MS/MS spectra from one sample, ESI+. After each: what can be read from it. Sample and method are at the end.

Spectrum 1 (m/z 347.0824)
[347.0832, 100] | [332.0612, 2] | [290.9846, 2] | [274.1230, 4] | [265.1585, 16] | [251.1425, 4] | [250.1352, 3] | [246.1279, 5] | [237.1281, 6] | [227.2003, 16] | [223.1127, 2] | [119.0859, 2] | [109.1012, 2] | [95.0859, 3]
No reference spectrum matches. No confident formula. Low-mass fragments fit 119.0859 C9H11+, 109.1012 C8H13+, 95.0859 C7H11+. It comes off at 632 s.

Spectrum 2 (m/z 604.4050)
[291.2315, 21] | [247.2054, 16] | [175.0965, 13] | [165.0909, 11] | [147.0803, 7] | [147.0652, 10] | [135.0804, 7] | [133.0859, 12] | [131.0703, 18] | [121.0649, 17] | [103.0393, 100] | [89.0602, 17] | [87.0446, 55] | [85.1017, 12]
[M+NH4]+ of C31H54O10; a weak lead is CCCCCCCCCc1ccc(OCCOCCOCCOCCOCCOCCOCCOCC(=O)O)cc1 or something close to it. Class: Phenol ethers. (p = 0.53). It comes off at 634 s.
Ranked candidates for C31H54O10 [M+NH4]+: CCCCCCCCCc1ccc(OCCOCCOCCOCCOCCOCCOCCOCC(=O)O)cc1 0.39; CCC(C)CCC(CC)c1ccc(OCCOCCOCCOCCOCCOCCOCCOCC(=O)O)cc1 0.05; CCCCCCC(C)(C)c1ccc(OCCOCCOCCOCCOCCOCCOCCOCC(=O)O)cc1 (in silico) 0.03; not listed 0.53
Annotated peaks: m/z 85.1017 C6H13+; m/z 87.0446 C4H7O2+; m/z 89.0602 C4H9O2+; m/z 103.0393 C4H7O3+; m/z 121.0649 C8H9O+; m/z 131.0703 C6H11O3+; m/z 133.0859 C6H13O3+; m/z 135.0804 C9H11O+; m/z 147.0652 C6H11O4+; m/z 147.0803 C10H11O+; m/z 165.0909 C10H13O2+; m/z 175.0965 C8H15O4+; m/z 247.2054 C17H27O+; m/z 291.2315 C19H31O2+

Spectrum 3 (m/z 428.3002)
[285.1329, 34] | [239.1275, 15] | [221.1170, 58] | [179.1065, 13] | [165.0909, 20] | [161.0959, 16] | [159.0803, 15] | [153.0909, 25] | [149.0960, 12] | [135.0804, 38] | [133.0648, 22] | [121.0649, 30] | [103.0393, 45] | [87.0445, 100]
[M+NH4]+ of C23H38O6; a weak lead is 2-[2-[2-[2-(4-nonylphenoxy)ethoxy]ethoxy]ethoxy]acetic acid, CCCCCCCCCc1ccc(OCCOCCOCCOCC(=O)O)cc1 or something close to it. (p = 0.51). It comes off at 634 s.
Ranked candidates for C23H38O6 [M+NH4]+: 2-[2-[2-[2-(4-nonylphenoxy)ethoxy]ethoxy]ethoxy]acetic acid, CCCCCCCCCc1ccc(OCCOCCOCCOCC(=O)O)cc1 0.11; CCC(C)CCC(CC)c1ccc(OCCOCCOCCOCC(=O)O)cc1 0.08; not listed 0.81
Annotated peaks: m/z 87.0445 C4H7O2+; m/z 103.0393 C4H7O3+; m/z 121.0649 C8H9O+; m/z 133.0648 C9H9O+; m/z 135.0804 C9H11O+; m/z 149.0960 C10H13O+; m/z 153.0909 C9H13O2+; m/z 159.0803 C11H11O+; m/z 161.0959 C11H13O+; m/z 165.0909 C10H13O2+; m/z 179.1065 C11H15O2+; m/z 221.1170 C13H17O3+; m/z 239.1275 C13H19O4+; m/z 285.1329 C14H21O6+

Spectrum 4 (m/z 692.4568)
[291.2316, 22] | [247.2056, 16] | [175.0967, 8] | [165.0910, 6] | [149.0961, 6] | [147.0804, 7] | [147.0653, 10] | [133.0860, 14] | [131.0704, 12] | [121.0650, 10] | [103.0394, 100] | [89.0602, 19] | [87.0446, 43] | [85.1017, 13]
[M+NH4]+ of C35H62O12; a weak lead is CCCCCCCCCc1ccc(OCCOCCOCCOCCOCCOCCOCCOCCOCCOCC(=O)O)cc1 or something close to it. (p = 0.52). It comes off at 635 s.
Ranked candidates for C35H62O12 [M+NH4]+: CCCCCCCCCc1ccc(OCCOCCOCCOCCOCCOCCOCCOCCOCCOCC(=O)O)cc1 0.27; CCC(C)CCC(CC)c1ccc(OCCOCCOCCOCCOCCOCCOCCOCCOCCOCC(=O)O)cc1 0.03; not listed 0.70
Annotated peaks: m/z 85.1017 C6H13+; m/z 87.0446 C4H7O2+; m/z 89.0602 C4H9O2+; m/z 103.0394 C4H7O3+; m/z 121.0650 C8H9O+; m/z 131.0704 C6H11O3+; m/z 133.0860 C6H13O3+; m/z 147.0653 C6H11O4+; m/z 147.0804 C10H11O+; m/z 149.0961 C10H13O+; m/z 165.0910 C10H13O2+; m/z 175.0967 C8H15O4+; m/z 247.2056 C17H27O+; m/z 291.2316 C19H31O2+

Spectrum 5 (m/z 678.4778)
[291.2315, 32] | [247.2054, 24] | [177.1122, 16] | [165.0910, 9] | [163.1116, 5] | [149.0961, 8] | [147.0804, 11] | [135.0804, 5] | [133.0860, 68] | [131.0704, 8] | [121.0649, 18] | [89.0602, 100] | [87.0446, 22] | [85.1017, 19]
[M+NH4]+ of C35H64O11; a weak lead is CCCCCCCCCc1ccc(OCCOCCOCCOCCOCCOCCOCCOCCOCCOCCO)cc1 or something close to it. Class: Phenol ethers. (p = 0.52). It comes off at 636 s.
Ranked candidates for C35H64O11 [M+NH4]+: CCCCCCCCCc1ccc(OCCOCCOCCOCCOCCOCCOCCOCCOCCOCCO)cc1 0.18; CCCCCCC(C)(C)c1ccc(OCCOCCOCCOCCOCCOCCOCCOCCOCCOCCO)cc1 0.14; CC(C)CC(C)CC(C)c1ccc(OCCOCCOCCOCCOCCOCCOCCOCCOCCOCCO)cc1 0.06; not listed 0.62
Annotated peaks: m/z 85.1017 C6H13+; m/z 87.0446 C4H7O2+; m/z 89.0602 C4H9O2+; m/z 121.0649 C8H9O+; m/z 131.0704 C6H11O3+; m/z 133.0860 C6H13O3+; m/z 135.0804 C9H11O+; m/z 147.0804 C10H11O+; m/z 149.0961 C10H13O+; m/z 163.1116 C11H15O+; m/z 165.0910 C10H13O2+; m/z 177.1122 C8H17O4+; m/z 247.2054 C17H27O+; m/z 291.2315 C19H31O2+

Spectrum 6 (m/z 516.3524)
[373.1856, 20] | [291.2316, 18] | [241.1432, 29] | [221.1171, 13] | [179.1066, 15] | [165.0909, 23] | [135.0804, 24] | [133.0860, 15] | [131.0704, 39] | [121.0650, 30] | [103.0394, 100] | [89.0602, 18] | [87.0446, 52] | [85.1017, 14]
[M+NH4]+ of C27H46O8; a weak lead is CCCCCCCCCc1ccc(OCCOCCOCCOCCOCCOCC(=O)O)cc1 or something close to it. (p = 0.52). It comes off at 637 s.
Ranked candidates for C27H46O8 [M+NH4]+: CCCCCCCCCc1ccc(OCCOCCOCCOCCOCCOCC(=O)O)cc1 0.42; CCC(C)CCC(CC)c1ccc(OCCOCCOCCOCCOCCOCC(=O)O)cc1 0.08; not listed 0.50
Annotated peaks: m/z 85.1017 C6H13+; m/z 87.0446 C4H7O2+; m/z 103.0394 C4H7O3+; m/z 121.0650 C8H9O+; m/z 131.0704 C6H11O3+; m/z 135.0804 C9H11O+; m/z 165.0909 C10H13O2+; m/z 179.1066 C11H15O2+; m/z 221.1171 C13H17O3+; m/z 241.1432 C13H21O4+; m/z 291.2316 C19H31O2+; m/z 373.1856 C18H29O8+

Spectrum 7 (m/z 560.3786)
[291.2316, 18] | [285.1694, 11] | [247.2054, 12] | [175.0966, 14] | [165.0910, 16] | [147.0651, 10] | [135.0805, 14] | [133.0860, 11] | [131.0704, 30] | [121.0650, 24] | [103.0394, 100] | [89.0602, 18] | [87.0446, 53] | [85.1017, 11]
[M+NH4]+ of C29H50O9; a weak lead is CCCCCCCCCc1ccc(OCCOCCOCCOCCOCCOCCOCC(=O)O)cc1 or something close to it. (p = 0.52). It comes off at 638 s.
Ranked candidates for C29H50O9 [M+NH4]+: CCCCCCCCCc1ccc(OCCOCCOCCOCCOCCOCCOCC(=O)O)cc1 0.36; CCC(C)CCC(CC)c1ccc(OCCOCCOCCOCCOCCOCCOCC(=O)O)cc1 0.08; not listed 0.56
Annotated peaks: m/z 85.1017 C6H13+; m/z 87.0446 C4H7O2+; m/z 89.0602 C4H9O2+; m/z 103.0394 C4H7O3+; m/z 121.0650 C8H9O+; m/z 131.0704 C6H11O3+; m/z 133.0860 C6H13O3+; m/z 135.0805 C9H11O+; m/z 147.0651 C6H11O4+; m/z 165.0910 C10H13O2+; m/z 175.0966 C8H15O4+; m/z 247.2054 C17H27O+; m/z 285.1694 C15H25O5+; m/z 291.2316 C19H31O2+

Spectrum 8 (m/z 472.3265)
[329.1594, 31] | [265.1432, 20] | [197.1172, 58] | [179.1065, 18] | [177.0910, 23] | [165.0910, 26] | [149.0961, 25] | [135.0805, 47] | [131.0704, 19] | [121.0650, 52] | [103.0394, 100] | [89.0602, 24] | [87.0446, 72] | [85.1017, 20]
[M+NH4]+ of C25H42O7; a weak lead is CCCCCCCCCc1ccc(OCCOCCOCCOCCOCC(=O)O)cc1 or something close to it. (p = 0.52). It comes off at 639 s.
Ranked candidates for C25H42O7 [M+NH4]+: CCCCCCCCCc1ccc(OCCOCCOCCOCCOCC(=O)O)cc1 0.21; CCC(C)CCC(CC)c1ccc(OCCOCCOCCOCCOCC(=O)O)cc1 0.09; CCCCCCC(C)(C)c1ccc(OCCOCCOCCOCCOCC(=O)O)cc1 (in silico) 0.05; not listed 0.65
Annotated peaks: m/z 85.1017 C6H13+; m/z 87.0446 C4H7O2+; m/z 103.0394 C4H7O3+; m/z 121.0650 C8H9O+; m/z 131.0704 C6H11O3+; m/z 135.0805 C9H11O+; m/z 149.0961 C10H13O+; m/z 165.0910 C10H13O2+; m/z 177.0910 C11H13O2+; m/z 179.1065 C11H15O2+; m/z 197.1172 C11H17O3+; m/z 329.1594 C16H25O7+

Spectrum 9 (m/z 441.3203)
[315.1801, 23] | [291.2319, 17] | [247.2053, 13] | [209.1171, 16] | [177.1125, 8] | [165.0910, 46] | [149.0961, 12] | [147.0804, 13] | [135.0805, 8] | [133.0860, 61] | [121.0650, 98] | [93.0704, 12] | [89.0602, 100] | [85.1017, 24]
[M+H]+ of C25H44O6; a weak lead is CCCCCCCCCc1ccc(OCCOCCOCCOCCOCCO)cc1 or something close to it. Class: Benzene and substituted derivatives. (p = 0.51). It comes off at 641 s.
Ranked candidates for C25H44O6 [M+H]+: CCCCCCC(C)(C)c1ccc(OCCOCCOCCOCCOCCO)cc1 0.23; CCCCCCCCCc1ccc(OCCOCCOCCOCCOCCO)cc1 0.22; not listed 0.55
Annotated peaks: m/z 85.1017 C6H13+; m/z 93.0704 C7H9+; m/z 121.0650 C8H9O+; m/z 135.0805 C9H11O+; m/z 147.0804 C10H11O+; m/z 149.0961 C10H13O+; m/z 165.0910 C10H13O2+; m/z 209.1171 C12H17O3+; m/z 247.2053 C17H27O+; m/z 291.2319 C19H31O2+; m/z 315.1801 C16H27O6+

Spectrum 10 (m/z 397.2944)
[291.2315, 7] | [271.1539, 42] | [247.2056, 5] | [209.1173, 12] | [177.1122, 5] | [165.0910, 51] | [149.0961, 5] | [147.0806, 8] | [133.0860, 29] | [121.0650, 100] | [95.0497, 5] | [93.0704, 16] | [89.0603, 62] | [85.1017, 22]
[M+H]+ of C23H40O5; a weak lead is nonoxynol 4, CCCCCCCCCc1ccc(OCCOCCOCCOCCO)cc1 or something close to it. (p = 0.51). It comes off at 642 s.
Ranked candidates for C23H40O5 [M+H]+: CCCCCCC(C)(C)c1ccc(OCCOCCOCCOCCO)cc1 0.25; nonoxynol 4, CCCCCCCCCc1ccc(OCCOCCOCCOCCO)cc1 0.19; not listed 0.56
Annotated peaks: m/z 85.1017 C6H13+; m/z 93.0704 C7H9+; m/z 95.0497 C6H7O+; m/z 121.0650 C8H9O+; m/z 147.0806 C10H11O+; m/z 149.0961 C10H13O+; m/z 165.0910 C10H13O2+; m/z 209.1173 C12H17O3+; m/z 247.2056 C17H27O+; m/z 271.1539 C14H23O5+; m/z 291.2315 C19H31O2+

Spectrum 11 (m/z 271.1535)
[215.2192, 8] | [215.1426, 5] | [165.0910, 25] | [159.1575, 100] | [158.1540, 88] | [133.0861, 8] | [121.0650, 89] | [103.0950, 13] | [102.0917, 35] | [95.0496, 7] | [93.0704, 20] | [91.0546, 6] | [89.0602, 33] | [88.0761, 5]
Best ion formula, uncertain: C14H23O5+. It comes off at 644 s.

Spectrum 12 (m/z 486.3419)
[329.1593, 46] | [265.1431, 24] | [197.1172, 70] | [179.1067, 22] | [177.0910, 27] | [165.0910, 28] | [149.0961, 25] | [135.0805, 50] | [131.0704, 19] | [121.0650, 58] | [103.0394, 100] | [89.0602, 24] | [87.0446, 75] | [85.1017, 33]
C26H48NO7+; most likely C26H44O7 as [M+NH4]+. No structure assigned. (p = 0.77). It comes off at 645 s.
Annotated peaks: m/z 85.1017 C6H13+; m/z 87.0446 C4H7O2+; m/z 103.0394 C4H7O3+; m/z 121.0650 C8H9O+; m/z 131.0704 C6H11O3+; m/z 135.0805 C9H11O+; m/z 149.0961 C10H13O+; m/z 165.0910 C10H13O2+; m/z 177.0910 C11H13O2+; m/z 179.1067 C11H15O2+; m/z 197.1172 C11H17O3+; m/z 265.1431 C15H21O4+; m/z 329.1593 C16H25O7+

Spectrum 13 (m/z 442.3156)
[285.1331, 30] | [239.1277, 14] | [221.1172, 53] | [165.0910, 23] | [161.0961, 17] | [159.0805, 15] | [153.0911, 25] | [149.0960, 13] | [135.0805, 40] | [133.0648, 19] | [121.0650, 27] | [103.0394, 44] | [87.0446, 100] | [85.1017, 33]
C24H44NO6+; most likely C24H40O6 as [M+NH4]+. No structure assigned. (p = 0.71). It comes off at 646 s.
Annotated peaks: m/z 85.1017 C6H13+; m/z 87.0446 C4H7O2+; m/z 103.0394 C4H7O3+; m/z 121.0650 C8H9O+; m/z 133.0648 C9H9O+; m/z 135.0805 C9H11O+; m/z 149.0960 C10H13O+; m/z 153.0911 C9H13O2+; m/z 159.0805 C11H11O+; m/z 161.0961 C11H13O+; m/z 165.0910 C10H13O2+; m/z 221.1172 C13H17O3+; m/z 239.1277 C13H19O4+; m/z 285.1331 C14H21O6+

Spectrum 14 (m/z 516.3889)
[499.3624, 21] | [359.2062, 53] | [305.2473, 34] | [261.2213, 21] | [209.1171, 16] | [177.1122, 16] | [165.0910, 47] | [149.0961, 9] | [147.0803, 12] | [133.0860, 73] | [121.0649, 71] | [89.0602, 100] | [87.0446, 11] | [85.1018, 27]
[M+NH4]+ of C28H50O7; a weak lead is CCCCCCCCCCc1ccc(OCCOCCOCCOCCOCCOCCO)cc1 or something close to it. Class: Benzene and substituted derivatives. (p = 0.52). It comes off at 649 s.
Ranked candidates for C28H50O7 [M+NH4]+: CCCCCCCCCCc1ccc(OCCOCCOCCOCCOCCOCCO)cc1 0.30; CCCCCCCC(C)(C)c1ccc(OCCOCCOCCOCCOCCOCCO)cc1 (in silico) 0.03; not listed 0.67
Annotated peaks: m/z 85.1018 C6H13+; m/z 87.0446 C4H7O2+; m/z 121.0649 C8H9O+; m/z 147.0803 C10H11O+; m/z 149.0961 C10H13O+; m/z 165.0910 C10H13O2+; m/z 209.1171 C12H17O3+; m/z 261.2213 C18H29O+; m/z 359.2062 C18H31O7+

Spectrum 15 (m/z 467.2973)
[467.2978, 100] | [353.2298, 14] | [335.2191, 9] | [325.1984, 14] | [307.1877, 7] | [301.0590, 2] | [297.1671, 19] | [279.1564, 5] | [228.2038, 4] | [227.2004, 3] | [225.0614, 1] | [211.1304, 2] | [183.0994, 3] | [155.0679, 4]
Best ion formula, uncertain: C24H44NaO7+. (p = 0.73). It comes off at 651 s.
Annotated peaks: m/z 155.0679 C6H12NaO3+; m/z 183.0994 C8H16NaO3+; m/z 211.1304 C10H20NaO3+; m/z 227.2004 C14H27O2+; m/z 279.1564 C14H24NaO4+; m/z 297.1671 C14H26NaO5+; m/z 307.1877 C16H28NaO4+; m/z 325.1984 C16H30NaO5+; m/z 335.2191 C18H32NaO4+; m/z 353.2298 C18H34NaO5+; m/z 467.2978 precursor

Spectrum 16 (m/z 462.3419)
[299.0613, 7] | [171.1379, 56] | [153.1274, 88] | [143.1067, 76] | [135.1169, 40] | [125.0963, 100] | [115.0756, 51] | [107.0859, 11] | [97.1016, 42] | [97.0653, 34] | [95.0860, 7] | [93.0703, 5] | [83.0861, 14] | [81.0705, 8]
Best ion formula, uncertain: C24H48NO7+. Another ion of the same compound would help confirm this. (p = 0.71). It comes off at 651 s.
Annotated peaks: m/z 81.0705 C6H9+; m/z 83.0861 C6H11+; m/z 93.0703 C7H9+; m/z 95.0860 C7H11+; m/z 97.0653 C6H9O+; m/z 97.1016 C7H13+; m/z 107.0859 C8H11+; m/z 115.0756 C6H11O2+; m/z 125.0963 C8H13O+; m/z 135.1169 C10H15+; m/z 143.1067 C8H15O2+; m/z 153.1274 C10H17O+; m/z 171.1379 C10H19O2+

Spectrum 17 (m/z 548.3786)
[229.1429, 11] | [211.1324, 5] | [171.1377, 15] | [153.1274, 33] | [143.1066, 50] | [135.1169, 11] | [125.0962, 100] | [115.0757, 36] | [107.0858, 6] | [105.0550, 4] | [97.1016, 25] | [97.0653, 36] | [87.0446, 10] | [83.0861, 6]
Best ion formula, uncertain: C28H54NO9+. (p = 0.84). It comes off at 652 s.
Ranked candidates for C28H50O9 [M+NH4]+: CCCCOC(=O)CCCCCOC(=O)CCCCCOC(=O)CCCCCOC(=O)CCCCCO 0.20; not listed 0.80
Annotated peaks: m/z 83.0861 C6H11+; m/z 87.0446 C4H7O2+; m/z 97.0653 C6H9O+; m/z 97.1016 C7H13+; m/z 107.0858 C8H11+; m/z 115.0757 C6H11O2+; m/z 125.0962 C8H13O+; m/z 135.1169 C10H15+; m/z 143.1066 C8H15O2+; m/z 153.1274 C10H17O+; m/z 171.1377 C10H19O2+; m/z 211.1324 C12H19O3+

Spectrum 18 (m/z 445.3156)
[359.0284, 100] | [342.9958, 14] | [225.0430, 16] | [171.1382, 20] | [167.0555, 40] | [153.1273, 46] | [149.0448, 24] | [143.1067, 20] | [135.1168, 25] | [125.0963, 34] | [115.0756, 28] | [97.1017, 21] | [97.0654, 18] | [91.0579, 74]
Best ion formula, uncertain: C24H45O7+. Another ion of the same compound would help confirm this. (p = 0.71). It comes off at 652 s.
Annotated peaks: m/z 97.0654 C6H9O+; m/z 97.1017 C7H13+; m/z 115.0756 C6H11O2+; m/z 125.0963 C8H13O+; m/z 135.1168 C10H15+; m/z 143.1067 C8H15O2+; m/z 149.0448 C5H9O5+; m/z 153.1273 C10H17O+; m/z 167.0555 C5H11O6+; m/z 171.1382 C10H19O2+

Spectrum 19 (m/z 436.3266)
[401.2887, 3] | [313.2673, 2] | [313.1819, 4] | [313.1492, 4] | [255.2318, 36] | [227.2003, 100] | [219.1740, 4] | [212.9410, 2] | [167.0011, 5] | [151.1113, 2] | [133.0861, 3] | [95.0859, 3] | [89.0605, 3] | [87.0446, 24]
Best ion formula, uncertain: C22H46NO7+. (p = 0.82). It comes off at 657 s.
Annotated peaks: m/z 87.0446 C4H7O2+; m/z 227.2003 C14H27O2+; m/z 255.2318 C16H31O2+

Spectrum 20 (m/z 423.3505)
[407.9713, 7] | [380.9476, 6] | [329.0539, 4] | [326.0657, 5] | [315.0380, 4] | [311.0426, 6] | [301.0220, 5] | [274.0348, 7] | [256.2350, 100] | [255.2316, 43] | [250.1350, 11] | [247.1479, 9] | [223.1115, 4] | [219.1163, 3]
Best ion formula, uncertain: C22H48NO6+. What was isolated is the M+1 isotope of that ion. It comes off at 662 s.

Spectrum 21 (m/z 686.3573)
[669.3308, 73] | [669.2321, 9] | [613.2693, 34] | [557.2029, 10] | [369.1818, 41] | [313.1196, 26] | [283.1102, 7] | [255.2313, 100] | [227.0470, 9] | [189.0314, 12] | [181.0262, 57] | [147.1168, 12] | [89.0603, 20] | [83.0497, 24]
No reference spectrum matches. No confident formula. Low-mass fragments fit 147.1168 C11H15+, 89.0603 C4H9O2+, 83.0497 C5H7O+. Often a marker: 89.0603 (polyethylene glycol unit); isomers are possible. It comes off at 662 s.

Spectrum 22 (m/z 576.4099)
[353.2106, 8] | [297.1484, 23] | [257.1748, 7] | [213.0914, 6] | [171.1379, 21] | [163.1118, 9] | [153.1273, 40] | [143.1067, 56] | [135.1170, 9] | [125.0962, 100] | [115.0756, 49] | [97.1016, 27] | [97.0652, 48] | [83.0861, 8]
Best ion formula, uncertain: C30H58NO9+. (p = 0.63). It comes off at 664 s.
Annotated peaks: m/z 83.0861 C6H11+; m/z 97.0652 C6H9O+; m/z 97.1016 C7H13+; m/z 115.0756 C6H11O2+; m/z 125.0962 C8H13O+; m/z 135.1170 C10H15+; m/z 143.1067 C8H15O2+; m/z 153.1273 C10H17O+; m/z 163.1118 C11H15O+; m/z 171.1379 C10H19O2+; m/z 213.0914 C14H13O2+; m/z 257.1748 C14H25O4+; m/z 297.1484 C19H21O3+

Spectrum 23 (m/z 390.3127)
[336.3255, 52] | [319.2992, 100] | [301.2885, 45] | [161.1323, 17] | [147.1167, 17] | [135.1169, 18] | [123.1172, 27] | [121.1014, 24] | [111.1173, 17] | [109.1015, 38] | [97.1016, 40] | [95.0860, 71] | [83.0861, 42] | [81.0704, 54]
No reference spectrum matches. No confident formula. Low-mass fragments fit 147.1167 C11H15+, 135.1169 C10H15+, 123.1172 C9H15+, 121.1014 C9H13+, 111.1173 C8H15+, 109.1015 C8H13+, 97.1016 C7H13+, 95.0860 C7H11+, 83.0861 C6H11+, 81.0704 C6H9+. It comes off at 665 s.

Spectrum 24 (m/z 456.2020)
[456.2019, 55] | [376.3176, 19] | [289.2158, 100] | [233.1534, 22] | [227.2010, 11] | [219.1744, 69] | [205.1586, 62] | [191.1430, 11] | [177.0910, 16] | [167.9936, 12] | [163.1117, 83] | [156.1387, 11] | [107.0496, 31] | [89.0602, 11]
C26H34NO2S2+; most likely C26H33NO2S2 as [M+H]+. No structure assigned. (p = 0.73). It comes off at 668 s.
Annotated peaks: m/z 107.0496 C7H7O+; m/z 156.1387 C9H18NO+; m/z 163.1117 C11H15O+; m/z 167.9936 C7H6NS2+; m/z 177.0910 C11H13O2+; m/z 191.1430 C13H19O+; m/z 205.1586 C14H21O+; m/z 219.1744 C15H23O+; m/z 227.2010 C14H27O2+; m/z 233.1534 C15H21O2+; m/z 456.2019 precursor

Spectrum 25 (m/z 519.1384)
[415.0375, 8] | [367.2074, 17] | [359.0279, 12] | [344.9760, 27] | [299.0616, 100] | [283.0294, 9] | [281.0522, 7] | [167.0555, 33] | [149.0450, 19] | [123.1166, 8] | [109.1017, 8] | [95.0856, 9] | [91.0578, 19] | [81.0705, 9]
Reads as siloxane background ion. (p = 0.95). It comes off at 670 s.

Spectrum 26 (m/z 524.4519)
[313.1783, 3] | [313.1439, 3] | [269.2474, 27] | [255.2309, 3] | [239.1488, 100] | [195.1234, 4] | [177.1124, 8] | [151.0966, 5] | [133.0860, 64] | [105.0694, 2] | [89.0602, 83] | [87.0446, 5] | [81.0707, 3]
C28H62NO7+; most likely C28H58O7 as [M+NH4]+. No structure assigned. (p = 0.77). It comes off at 672 s.
Ranked candidates for C28H58O7 [M+NH4]+: CCCCCCCCCCCCCCCCOCCOCCOCCOCCOCCOCCO 0.24; CCCCCCCCCCCCCCCCC(O)COCCOCCOCCOCCOCCO (in silico) 0.03; not listed 0.73
Annotated peaks: m/z 87.0446 C4H7O2+; m/z 151.0966 C6H15O4+; m/z 195.1234 C8H19O5+; m/z 239.1488 C10H23O6+; m/z 269.2474 C17H33O2+

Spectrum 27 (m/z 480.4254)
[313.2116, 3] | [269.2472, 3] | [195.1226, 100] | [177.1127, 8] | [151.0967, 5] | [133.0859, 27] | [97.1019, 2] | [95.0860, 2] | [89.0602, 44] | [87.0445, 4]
Best ion formula, uncertain: C26H58NO6+. (p = 0.50). It comes off at 674 s.
Ranked candidates for C26H54O6 [M+NH4]+: 2-[2-[2-[2-(2-hexadecoxyethoxy)ethoxy]ethoxy]ethoxy]ethanol, CCCCCCCCCCCCCCCCOCCOCCOCCOCCOCCO 0.10; not listed 0.90
Annotated peaks: m/z 151.0967 C6H15O4+; m/z 195.1226 C8H19O5+

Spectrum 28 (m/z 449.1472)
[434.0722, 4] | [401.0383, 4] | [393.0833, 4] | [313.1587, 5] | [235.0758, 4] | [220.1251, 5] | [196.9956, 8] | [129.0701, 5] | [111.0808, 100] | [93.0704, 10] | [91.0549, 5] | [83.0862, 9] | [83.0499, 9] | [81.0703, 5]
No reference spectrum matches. Ranked ion formulas (unconfirmed): C21H26N2O7P+ (score 0.40, explains 69%). Low-mass fragments fit 111.0808 C7H11O+, 93.0704 C7H9+. It comes off at 675 s.

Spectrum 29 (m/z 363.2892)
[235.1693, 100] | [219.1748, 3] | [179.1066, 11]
C23H39O3+; most likely C23H38O3 as [M+H]+. No structure assigned. (p = 0.72). It comes off at 676 s.
Ranked candidates for C23H38O3 [M+H]+: 2,6-ditert-butyl-4-(5-pentyl-1,3-dioxan-2-yl)phenol, CCCCCC1COC(c2cc(C(C)(C)C)c(O)c(C(C)(C)C)c2)OC1 0.20; not listed 0.80
Annotated peaks: m/z 179.1066 C11H15O2+; m/z 235.1693 C15H23O2+

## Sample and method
Source given for the study: environmental samples
Mass spectrometer: Q Exactive
Preparation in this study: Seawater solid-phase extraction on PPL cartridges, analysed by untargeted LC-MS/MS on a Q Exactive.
Material: coastal sea water DOM
Extract: PPL solid-phase extraction
Title: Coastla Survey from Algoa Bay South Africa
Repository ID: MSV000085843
